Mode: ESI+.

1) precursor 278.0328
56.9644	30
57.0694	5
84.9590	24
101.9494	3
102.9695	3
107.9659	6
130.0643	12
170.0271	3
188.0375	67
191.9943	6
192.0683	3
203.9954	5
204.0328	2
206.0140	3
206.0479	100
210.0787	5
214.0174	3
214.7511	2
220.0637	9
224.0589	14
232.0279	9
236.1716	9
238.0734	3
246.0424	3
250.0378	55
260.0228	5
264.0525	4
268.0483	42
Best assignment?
Reads as calcium adduct ion (CaC11H12NO5+). (p = 0.56). Retention 669 s.

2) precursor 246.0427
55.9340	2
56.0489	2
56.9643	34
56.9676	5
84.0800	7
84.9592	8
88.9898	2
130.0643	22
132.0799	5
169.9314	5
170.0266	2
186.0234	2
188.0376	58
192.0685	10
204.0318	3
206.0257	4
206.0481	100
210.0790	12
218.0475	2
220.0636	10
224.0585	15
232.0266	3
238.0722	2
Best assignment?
Reads as calcium adduct ion (CaC11H12NO3+). (p = 0.56). Retention 669 s.

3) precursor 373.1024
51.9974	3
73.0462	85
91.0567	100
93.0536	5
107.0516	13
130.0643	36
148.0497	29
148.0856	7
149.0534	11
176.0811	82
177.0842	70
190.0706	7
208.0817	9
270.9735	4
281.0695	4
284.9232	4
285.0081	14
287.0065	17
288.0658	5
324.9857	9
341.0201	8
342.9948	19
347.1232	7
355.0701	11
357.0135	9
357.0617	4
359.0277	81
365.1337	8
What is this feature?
Likely metal adduct ion. (p = 0.83). Retention 669 s.

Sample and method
Species: Homo sapiens
Acquired on: Orbitrap Fusion Lumos
Method: C18 HSS T3, positive mode
Material: plasma (NIST SRM 1950)
Extract: cold ethanol protein precipitation
Project: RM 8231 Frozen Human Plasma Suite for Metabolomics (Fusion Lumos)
